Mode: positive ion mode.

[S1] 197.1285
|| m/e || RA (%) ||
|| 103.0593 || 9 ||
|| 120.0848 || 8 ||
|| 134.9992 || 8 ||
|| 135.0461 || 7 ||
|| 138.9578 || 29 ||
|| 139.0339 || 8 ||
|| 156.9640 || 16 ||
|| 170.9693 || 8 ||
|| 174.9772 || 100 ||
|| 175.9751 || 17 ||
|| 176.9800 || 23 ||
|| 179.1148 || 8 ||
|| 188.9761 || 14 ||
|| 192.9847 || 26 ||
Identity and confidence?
Best ion formula, uncertain: C10H17N2O2+. The call may need more than this one scan. Much of the strong signal is not assigned to this ion. Observed at 1.5 min.

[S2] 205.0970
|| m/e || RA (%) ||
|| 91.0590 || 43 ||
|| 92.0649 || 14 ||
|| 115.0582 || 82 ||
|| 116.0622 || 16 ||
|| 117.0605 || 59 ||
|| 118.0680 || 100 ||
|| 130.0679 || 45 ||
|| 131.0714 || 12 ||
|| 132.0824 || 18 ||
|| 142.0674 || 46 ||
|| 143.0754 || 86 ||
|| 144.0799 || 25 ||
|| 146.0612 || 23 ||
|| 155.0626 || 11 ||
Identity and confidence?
Best ion formula, uncertain: C11H13N2O2+. This scan alone may not settle the call. Much of the strong signal is not assigned to this ion. Observed at 2.3 min.

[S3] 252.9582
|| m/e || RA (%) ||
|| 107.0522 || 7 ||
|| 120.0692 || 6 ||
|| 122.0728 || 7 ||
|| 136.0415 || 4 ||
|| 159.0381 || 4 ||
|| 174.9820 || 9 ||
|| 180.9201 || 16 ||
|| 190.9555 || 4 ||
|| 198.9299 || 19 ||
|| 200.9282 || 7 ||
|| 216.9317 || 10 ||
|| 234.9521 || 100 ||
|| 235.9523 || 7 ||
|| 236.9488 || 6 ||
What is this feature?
Likely inorganic or metal-containing ion. Observed at 1.2 min.

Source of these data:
Sample origin: Mus musculus
Instrument: maXis 4G
Sample metadata: time: time point 2; extract: methanol-water (7:3); treatment: phenylalanocholic, leucocholic and tyrosocholic acid gavage; material: feces
Title: Bile acids gavage experiment
Keywords: bile acids, mice
Repository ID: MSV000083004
